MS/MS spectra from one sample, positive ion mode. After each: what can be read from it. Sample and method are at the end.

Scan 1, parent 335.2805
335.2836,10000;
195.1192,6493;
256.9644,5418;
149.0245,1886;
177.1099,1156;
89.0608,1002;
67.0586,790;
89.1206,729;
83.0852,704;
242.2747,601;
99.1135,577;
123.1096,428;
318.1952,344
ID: Ion formula C18H39O5+; adduct and structure open. This scan alone may not settle the call. tR 1.3 min.

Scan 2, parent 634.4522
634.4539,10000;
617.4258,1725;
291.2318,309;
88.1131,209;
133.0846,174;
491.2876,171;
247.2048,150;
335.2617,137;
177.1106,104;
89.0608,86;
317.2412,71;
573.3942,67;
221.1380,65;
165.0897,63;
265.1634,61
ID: [M+NH4]+ of C33H60O10; best candidate, uncertain: Nonoxynol-9, CCCCCCCCCc1ccc(OCCOCCOCCOCCOCCOCCOCCOCCOCCO)cc1. tR 1.3 min.
Assigned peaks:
  89.0608: C4H9O2+
  247.2048: C17H27O+
  291.2318: C19H31O2+
  491.2876: C24H43O10+ (C9H21N lost)
  617.4258: C33H61O10+ (NH3 lost)
  634.4539: C33H64NO10+ (precursor)
Ranked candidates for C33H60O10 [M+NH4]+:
  Nonoxynol-9, CCCCCCCCCc1ccc(OCCOCCOCCOCCOCCOCCOCCOCCOCCO)cc1 65%
  CCC(C)CCC(CC)c1ccc(OCCOCCOCCOCCOCCOCCOCCOCCOCCO)cc1 7%
  CCC(C)CC(C)(CC)c1ccc(OCCOCCOCCOCCOCCOCCOCCOCCOCCO)cc1 6%
  CCCCCCC(C)(C)c1ccc(OCCOCCOCCOCCOCCOCCOCCOCCOCCO)cc1 4%
  not listed 18%

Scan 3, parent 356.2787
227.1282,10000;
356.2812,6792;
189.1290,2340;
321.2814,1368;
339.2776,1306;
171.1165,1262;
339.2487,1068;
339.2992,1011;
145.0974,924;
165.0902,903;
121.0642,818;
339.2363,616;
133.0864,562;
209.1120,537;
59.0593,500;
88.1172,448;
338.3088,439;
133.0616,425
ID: Tentative composition C20H38NO4+. tR 1.3 min.
Assigned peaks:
  121.0642: C8H9O+
  165.0902: C10H13O2+ (C10H25NO2 lost)
  171.1165: C13H15+ (C7H23NO4 lost)
  227.1282: C12H19O4+ (C8H19N lost)
  356.2812: C20H38NO4+ (precursor)

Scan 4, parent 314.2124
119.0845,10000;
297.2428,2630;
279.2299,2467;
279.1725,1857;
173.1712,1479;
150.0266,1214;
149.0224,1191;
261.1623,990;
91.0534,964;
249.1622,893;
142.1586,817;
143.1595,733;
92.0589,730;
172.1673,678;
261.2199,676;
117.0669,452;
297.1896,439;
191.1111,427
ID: Candidate ion formulas, none certain: C20H28NO2+, score 0.76. Top candidate: [M+H]+ of C20H27NO2. Assuming C20H28NO2+: fragments: 279.1725 C20H23O+, 261.1623 C20H21+, 249.1622 C19H21+, 142.1586 C9H20N+, 119.0845 C9H11+, 91.0534 C7H7+. tR 1.3 min.

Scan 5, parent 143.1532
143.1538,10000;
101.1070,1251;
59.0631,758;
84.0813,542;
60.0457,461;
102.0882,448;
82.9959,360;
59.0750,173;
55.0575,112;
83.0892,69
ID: C8H19N2+; most likely C8H18N2 as [M+H]+. No structure assigned. tR 1.4 min.

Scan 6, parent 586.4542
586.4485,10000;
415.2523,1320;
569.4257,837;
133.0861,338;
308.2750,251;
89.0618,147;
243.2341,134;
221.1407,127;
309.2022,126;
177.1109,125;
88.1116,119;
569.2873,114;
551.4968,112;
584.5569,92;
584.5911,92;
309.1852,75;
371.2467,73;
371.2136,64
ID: C29H64NO10+; most likely C29H60O10 as [M+NH4]+. No structure assigned. This scan alone may not settle the call. tR 1.3 min.
Assigned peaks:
  133.0861: C6H13O3+
  415.2523: C18H39O10+ (C11H25N lost)
  569.4257: C29H61O10+ (NH3 lost)
  586.4485: C29H64NO10+ (precursor)
Ranked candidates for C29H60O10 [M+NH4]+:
  CCCCCCCCCCCOCCOCCOCCOCCOCCOCCOCCOCCOCCO 48%
  not listed 52%

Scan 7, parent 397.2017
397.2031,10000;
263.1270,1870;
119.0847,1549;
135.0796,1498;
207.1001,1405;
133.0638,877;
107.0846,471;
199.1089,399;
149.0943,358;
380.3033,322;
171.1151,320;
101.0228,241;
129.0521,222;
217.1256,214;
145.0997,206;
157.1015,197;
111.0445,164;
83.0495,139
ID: Tentative composition C24H29O5+. tR 1.3 min.
Assigned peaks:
  83.0495: C5H7O+
  101.0228: C4H5O3+
  107.0846: C8H11+
  111.0445: C6H7O2+
  119.0847: C9H11+
  133.0638: C9H9O+
  135.0796: C9H11O+
  157.1015: C12H13+
  263.1270: C15H19O4+ (C9H10O lost)
  397.2031: C24H29O5+ (precursor)
Ranked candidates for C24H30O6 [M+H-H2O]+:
  Dimethyldibenzylidene sorbitol, Cc1ccc(C2OC3COC(c4ccc(C)c(C)c4)OC3C(C(O)CO)O2)cc1C 10%
  Cc1cc(C)cc(C2OC3COC(c4cc(C)cc(C)c4)OC3C(C(O)CO)O2)c1 3%
  not listed 87%

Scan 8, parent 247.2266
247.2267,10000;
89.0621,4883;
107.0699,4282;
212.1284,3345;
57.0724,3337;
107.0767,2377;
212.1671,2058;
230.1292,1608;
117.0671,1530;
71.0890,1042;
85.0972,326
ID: Tentative composition C14H31O3+. This scan alone may not settle the call. tR 1.3 min.

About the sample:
Run type: pooled QC
Method: positive mode QTOF
Title: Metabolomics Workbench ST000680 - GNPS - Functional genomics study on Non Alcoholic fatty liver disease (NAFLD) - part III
